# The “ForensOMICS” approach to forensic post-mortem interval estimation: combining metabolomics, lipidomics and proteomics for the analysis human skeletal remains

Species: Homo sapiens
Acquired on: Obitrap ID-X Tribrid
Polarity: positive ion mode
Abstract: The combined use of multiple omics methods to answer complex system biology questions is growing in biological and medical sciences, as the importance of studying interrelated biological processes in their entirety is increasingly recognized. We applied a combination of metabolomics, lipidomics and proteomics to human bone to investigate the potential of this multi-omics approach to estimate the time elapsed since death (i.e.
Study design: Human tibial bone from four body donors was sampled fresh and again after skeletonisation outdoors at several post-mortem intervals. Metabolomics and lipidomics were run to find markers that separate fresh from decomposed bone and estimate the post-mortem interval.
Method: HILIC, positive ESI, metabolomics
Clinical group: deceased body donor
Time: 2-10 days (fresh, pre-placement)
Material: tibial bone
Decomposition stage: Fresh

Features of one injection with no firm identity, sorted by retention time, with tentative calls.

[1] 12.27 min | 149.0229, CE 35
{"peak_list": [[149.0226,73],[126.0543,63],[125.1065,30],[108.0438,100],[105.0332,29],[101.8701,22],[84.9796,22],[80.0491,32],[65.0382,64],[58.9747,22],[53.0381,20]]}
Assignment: Ion formula probably C8H5O3+. Much of the strong signal is not assigned to this ion. The spectrum may be mixed.

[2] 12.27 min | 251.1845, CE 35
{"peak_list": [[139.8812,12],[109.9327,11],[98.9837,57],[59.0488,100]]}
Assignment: [M+H]+ of C12H26O5; best candidate, uncertain: Tetrapropylene glycol, CC(O)COC(C)COC(C)COC(C)CO. A better scan would help confirm this.
Candidates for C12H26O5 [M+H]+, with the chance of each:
- Tetrapropylene glycol, CC(O)COC(C)COC(C)COC(C)CO: 62%
- CC(O)COC(C)COCC(C)OCC(C)O: 4%
- something else: 34%
Fragment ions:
- 59.0488 C3H7O+

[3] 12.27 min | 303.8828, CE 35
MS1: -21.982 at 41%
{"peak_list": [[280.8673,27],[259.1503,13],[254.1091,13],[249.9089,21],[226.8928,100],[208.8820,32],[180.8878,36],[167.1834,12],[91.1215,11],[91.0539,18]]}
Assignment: Reads as inorganic or metal-containing ion.
